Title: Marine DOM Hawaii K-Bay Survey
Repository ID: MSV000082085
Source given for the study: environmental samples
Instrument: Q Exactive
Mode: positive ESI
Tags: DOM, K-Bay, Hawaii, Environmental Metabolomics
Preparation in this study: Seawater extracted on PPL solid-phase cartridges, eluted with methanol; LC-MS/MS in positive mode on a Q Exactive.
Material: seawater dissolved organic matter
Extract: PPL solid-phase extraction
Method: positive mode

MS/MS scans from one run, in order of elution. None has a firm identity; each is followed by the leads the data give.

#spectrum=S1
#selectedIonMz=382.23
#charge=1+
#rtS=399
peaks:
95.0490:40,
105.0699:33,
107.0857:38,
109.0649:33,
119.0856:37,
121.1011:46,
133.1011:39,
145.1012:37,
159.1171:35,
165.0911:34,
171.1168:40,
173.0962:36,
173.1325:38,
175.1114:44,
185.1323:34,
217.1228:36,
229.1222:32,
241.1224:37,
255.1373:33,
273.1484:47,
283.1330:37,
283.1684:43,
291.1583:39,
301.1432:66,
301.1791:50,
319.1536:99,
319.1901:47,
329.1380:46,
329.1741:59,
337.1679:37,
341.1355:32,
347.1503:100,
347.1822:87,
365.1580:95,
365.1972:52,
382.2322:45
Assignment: Small ions: 173.1325 C13H17+, 171.1168 C13H15+, 159.1171 C12H15+, 145.1012 C11H13+, 133.1011 C10H13+, 121.1011 C9H13+, 119.0856 C9H11+, 107.0857 C8H11+, 105.0699 C8H9+.

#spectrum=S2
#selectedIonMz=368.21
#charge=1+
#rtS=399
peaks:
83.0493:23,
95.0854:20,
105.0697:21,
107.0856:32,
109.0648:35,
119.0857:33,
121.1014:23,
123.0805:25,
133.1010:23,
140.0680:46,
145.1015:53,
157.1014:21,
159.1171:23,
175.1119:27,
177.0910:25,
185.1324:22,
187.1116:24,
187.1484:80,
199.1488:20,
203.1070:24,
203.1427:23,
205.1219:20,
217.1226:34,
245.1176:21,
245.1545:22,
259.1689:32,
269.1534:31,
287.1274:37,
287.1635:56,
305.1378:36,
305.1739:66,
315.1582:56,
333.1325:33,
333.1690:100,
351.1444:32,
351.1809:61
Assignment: Small ions: 159.1171 C12H15+, 157.1014 C12H13+, 145.1015 C11H13+, 133.1010 C10H13+, 121.1014 C9H13+, 119.0857 C9H11+, 107.0856 C8H11+, 105.0697 C8H9+, 95.0854 C7H11+.

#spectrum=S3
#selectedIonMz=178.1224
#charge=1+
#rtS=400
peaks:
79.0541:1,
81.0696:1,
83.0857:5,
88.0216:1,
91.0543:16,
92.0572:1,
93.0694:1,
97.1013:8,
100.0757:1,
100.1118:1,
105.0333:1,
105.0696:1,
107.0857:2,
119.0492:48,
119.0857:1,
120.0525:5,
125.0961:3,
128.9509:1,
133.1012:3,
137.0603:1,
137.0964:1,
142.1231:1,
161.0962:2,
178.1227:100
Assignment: Small ions: 133.1012 C10H13+, 97.1013 C7H13+, 91.0543 C7H7+, 83.0857 C6H11+. Often a marker: 91.0543 (benzyl or tropylium); isomers are possible.

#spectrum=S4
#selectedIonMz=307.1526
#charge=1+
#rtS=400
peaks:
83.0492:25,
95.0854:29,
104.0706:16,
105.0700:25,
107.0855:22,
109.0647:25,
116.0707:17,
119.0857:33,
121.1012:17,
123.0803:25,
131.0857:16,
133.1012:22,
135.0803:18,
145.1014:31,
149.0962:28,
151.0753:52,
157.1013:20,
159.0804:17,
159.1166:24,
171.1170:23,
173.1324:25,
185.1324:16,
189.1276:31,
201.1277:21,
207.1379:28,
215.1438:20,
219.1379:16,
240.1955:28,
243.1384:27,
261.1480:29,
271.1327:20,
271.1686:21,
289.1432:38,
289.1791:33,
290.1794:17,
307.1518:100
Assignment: Small ions: 173.1324 C13H17+, 171.1170 C13H15+, 159.1166 C12H15+, 157.1013 C12H13+, 145.1014 C11H13+, 133.1012 C10H13+, 131.0857 C10H11+, 121.1012 C9H13+, 119.0857 C9H11+, 116.0707 C5H10NO2+, 107.0855 C8H11+, 105.0700 C8H9+, 104.0706 C4H10NO2+, 95.0854 C7H11+.

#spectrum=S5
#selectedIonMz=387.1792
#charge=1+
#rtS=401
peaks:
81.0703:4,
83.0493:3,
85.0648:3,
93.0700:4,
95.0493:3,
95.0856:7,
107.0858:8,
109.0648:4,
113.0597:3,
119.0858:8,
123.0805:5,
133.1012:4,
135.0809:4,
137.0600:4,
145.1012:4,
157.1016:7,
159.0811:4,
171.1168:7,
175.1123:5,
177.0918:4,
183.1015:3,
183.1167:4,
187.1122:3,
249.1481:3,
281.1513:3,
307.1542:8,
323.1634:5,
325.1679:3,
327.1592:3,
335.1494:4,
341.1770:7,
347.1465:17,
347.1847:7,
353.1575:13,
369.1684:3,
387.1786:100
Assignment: Small ions: 171.1168 C13H15+, 157.1016 C12H13+, 145.1012 C11H13+, 135.0809 C9H11O+, 133.1012 C10H13+, 119.0858 C9H11+, 107.0858 C8H11+, 95.0856 C7H11+, 93.0700 C7H9+, 81.0703 C6H9+.

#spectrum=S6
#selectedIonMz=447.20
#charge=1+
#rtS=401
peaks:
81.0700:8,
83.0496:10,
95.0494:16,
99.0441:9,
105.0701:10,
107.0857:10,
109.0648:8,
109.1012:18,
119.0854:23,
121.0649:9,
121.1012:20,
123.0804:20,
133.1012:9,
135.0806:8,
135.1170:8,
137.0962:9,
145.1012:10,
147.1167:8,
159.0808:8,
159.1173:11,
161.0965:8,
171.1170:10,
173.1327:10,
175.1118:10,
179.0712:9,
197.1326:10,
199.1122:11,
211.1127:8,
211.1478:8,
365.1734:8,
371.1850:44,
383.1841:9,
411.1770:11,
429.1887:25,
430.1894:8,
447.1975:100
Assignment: Small ions: 173.1327 C13H17+, 171.1170 C13H15+, 159.1173 C12H15+, 147.1167 C11H15+, 145.1012 C11H13+, 135.1170 C10H15+, 133.1012 C10H13+, 121.1012 C9H13+, 119.0854 C9H11+, 109.1012 C8H13+, 107.0857 C8H11+, 105.0701 C8H9+, 95.0494 C6H7O+, 83.0496 C5H7O+, 81.0700 C6H9+.

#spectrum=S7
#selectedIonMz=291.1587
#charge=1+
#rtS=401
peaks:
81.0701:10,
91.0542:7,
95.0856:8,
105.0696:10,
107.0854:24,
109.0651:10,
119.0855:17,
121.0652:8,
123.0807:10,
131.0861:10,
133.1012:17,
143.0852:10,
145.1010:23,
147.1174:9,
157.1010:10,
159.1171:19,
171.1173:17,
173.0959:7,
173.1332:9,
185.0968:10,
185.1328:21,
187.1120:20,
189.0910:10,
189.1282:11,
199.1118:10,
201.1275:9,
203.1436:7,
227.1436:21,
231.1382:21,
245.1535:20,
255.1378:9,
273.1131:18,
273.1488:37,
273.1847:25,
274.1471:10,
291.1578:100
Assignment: Small ions: 173.1332 C13H17+, 171.1173 C13H15+, 159.1171 C12H15+, 157.1010 C12H13+, 147.1174 C11H15+, 145.1010 C11H13+, 143.0852 C11H11+, 133.1012 C10H13+, 131.0861 C10H11+, 123.0807 C8H11O+, 121.0652 C8H9O+, 119.0855 C9H11+, 109.0651 C7H9O+, 107.0854 C8H11+, 105.0696 C8H9+, 95.0856 C7H11+, 91.0542 C7H7+, 81.0701 C6H9+. Often a marker: 91.0542 (benzyl or tropylium); isomers are possible.

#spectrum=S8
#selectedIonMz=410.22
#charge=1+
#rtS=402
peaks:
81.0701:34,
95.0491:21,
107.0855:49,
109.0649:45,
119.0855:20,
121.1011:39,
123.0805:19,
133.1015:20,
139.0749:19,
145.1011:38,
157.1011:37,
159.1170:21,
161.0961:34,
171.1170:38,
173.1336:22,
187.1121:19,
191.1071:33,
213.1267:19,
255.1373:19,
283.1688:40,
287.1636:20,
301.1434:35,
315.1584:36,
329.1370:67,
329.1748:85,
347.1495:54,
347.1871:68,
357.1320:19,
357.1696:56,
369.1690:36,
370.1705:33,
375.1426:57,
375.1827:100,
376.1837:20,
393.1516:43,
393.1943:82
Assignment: Small ions: 173.1336 C13H17+, 171.1170 C13H15+, 159.1170 C12H15+, 157.1011 C12H13+, 145.1011 C11H13+, 133.1015 C10H13+, 121.1011 C9H13+, 119.0855 C9H11+, 107.0855 C8H11+, 81.0701 C6H9+.

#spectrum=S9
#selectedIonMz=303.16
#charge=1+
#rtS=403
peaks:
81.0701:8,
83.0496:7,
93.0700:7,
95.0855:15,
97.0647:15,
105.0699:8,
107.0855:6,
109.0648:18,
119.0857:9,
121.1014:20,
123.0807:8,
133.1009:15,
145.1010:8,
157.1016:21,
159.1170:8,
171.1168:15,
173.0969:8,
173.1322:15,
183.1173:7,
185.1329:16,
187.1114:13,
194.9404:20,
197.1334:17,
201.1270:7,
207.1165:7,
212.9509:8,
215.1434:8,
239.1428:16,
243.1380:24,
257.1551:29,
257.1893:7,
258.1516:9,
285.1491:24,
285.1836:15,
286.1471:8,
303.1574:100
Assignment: Small ions: 173.1322 C13H17+, 171.1168 C13H15+, 159.1170 C12H15+, 157.1016 C12H13+, 145.1010 C11H13+, 133.1009 C10H13+, 123.0807 C8H11O+, 121.1014 C9H13+, 119.0857 C9H11+, 107.0855 C8H11+, 105.0699 C8H9+, 95.0855 C7H11+, 93.0700 C7H9+, 83.0496 C5H7O+, 81.0701 C6H9+.

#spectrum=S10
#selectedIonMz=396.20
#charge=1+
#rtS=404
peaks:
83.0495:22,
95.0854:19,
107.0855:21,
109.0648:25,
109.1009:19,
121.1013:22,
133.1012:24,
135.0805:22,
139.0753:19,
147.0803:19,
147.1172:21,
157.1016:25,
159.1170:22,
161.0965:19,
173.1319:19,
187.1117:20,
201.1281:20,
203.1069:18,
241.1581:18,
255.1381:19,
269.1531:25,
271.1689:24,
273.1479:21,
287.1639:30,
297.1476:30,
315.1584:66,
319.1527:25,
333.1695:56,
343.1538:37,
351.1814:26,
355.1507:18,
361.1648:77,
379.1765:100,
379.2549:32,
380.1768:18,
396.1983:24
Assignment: Small ions: 173.1319 C13H17+, 159.1170 C12H15+, 157.1016 C12H13+, 147.1172 C11H15+, 133.1012 C10H13+, 121.1013 C9H13+, 109.1009 C8H13+, 107.0855 C8H11+, 95.0854 C7H11+, 83.0495 C5H7O+.

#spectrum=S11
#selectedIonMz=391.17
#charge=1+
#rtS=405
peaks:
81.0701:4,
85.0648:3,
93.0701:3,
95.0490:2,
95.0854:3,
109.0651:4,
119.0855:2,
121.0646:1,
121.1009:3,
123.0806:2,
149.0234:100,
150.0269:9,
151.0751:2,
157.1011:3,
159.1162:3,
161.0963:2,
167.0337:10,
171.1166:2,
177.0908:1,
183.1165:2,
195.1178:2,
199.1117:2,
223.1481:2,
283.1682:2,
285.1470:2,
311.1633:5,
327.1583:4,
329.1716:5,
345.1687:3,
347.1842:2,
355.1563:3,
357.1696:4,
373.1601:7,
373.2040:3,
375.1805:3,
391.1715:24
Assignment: Unassigned.

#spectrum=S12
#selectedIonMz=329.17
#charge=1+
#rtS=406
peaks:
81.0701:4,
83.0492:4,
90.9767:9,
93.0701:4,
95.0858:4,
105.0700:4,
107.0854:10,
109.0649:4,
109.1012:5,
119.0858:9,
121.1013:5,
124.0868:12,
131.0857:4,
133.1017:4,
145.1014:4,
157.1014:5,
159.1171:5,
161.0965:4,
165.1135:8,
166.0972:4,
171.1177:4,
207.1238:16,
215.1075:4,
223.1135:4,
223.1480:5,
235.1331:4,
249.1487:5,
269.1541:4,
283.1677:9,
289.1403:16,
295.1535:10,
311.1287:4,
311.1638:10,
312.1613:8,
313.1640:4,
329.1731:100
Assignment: Small ions: 171.1177 C13H15+, 166.0972 C8H12N3O+, 159.1171 C12H15+, 157.1014 C12H13+, 145.1014 C11H13+, 133.1017 C10H13+, 131.0857 C10H11+, 121.1013 C9H13+, 119.0858 C9H11+, 109.1012 C8H13+, 107.0854 C8H11+, 105.0700 C8H9+, 95.0858 C7H11+, 93.0701 C7H9+, 81.0701 C6H9+.

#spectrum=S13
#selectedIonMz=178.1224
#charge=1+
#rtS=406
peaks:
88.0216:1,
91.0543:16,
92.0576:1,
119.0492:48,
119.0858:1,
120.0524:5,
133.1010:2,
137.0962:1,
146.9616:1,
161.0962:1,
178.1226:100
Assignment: Small ions: 91.0543 C7H7+. Often a marker: 91.0543 (benzyl or tropylium); isomers are possible.

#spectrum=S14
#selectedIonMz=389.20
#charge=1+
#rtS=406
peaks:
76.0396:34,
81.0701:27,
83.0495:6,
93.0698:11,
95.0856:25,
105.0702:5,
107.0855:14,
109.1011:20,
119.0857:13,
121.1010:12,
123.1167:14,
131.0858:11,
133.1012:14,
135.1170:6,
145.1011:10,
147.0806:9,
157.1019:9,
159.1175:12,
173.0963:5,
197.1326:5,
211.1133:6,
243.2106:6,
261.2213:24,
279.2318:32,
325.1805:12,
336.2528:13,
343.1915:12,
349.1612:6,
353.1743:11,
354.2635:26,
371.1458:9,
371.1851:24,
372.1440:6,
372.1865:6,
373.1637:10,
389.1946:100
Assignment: Small ions: 159.1175 C12H15+, 157.1019 C12H13+, 145.1011 C11H13+, 135.1170 C10H15+, 133.1012 C10H13+, 131.0858 C10H11+, 123.1167 C9H15+, 121.1010 C9H13+, 119.0857 C9H11+, 109.1011 C8H13+, 107.0855 C8H11+, 105.0702 C8H9+, 95.0856 C7H11+, 93.0698 C7H9+, 83.0495 C5H7O+, 81.0701 C6H9+, 76.0396 C2H6NO2+.

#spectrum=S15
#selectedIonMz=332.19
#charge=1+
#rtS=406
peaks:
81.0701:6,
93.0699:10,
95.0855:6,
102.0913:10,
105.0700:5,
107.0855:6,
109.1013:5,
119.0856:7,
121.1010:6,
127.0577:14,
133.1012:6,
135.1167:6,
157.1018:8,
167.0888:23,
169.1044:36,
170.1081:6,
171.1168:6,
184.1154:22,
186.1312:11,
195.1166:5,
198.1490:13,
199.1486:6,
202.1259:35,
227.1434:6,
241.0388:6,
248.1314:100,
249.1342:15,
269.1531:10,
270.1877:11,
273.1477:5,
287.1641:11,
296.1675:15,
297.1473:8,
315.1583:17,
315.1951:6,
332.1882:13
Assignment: Small ions: 171.1168 C13H15+, 157.1018 C12H13+, 135.1167 C10H15+, 133.1012 C10H13+, 121.1010 C9H13+, 119.0856 C9H11+, 109.1013 C8H13+, 107.0855 C8H11+, 105.0700 C8H9+, 95.0855 C7H11+, 93.0699 C7H9+, 81.0701 C6H9+.

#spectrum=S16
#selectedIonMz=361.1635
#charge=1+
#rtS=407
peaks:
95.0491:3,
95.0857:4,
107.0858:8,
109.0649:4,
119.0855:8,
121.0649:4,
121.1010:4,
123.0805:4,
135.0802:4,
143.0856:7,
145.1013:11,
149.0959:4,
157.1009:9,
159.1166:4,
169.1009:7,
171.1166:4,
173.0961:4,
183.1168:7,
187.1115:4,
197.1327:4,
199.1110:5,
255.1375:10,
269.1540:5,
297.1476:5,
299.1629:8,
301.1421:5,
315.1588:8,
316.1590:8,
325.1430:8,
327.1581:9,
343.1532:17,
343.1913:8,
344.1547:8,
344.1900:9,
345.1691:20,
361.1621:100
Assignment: Small ions: 171.1166 C13H15+, 169.1009 C13H13+, 159.1166 C12H15+, 157.1009 C12H13+, 145.1013 C11H13+, 143.0856 C11H11+, 121.1010 C9H13+, 119.0855 C9H11+, 107.0858 C8H11+, 95.0857 C7H11+.
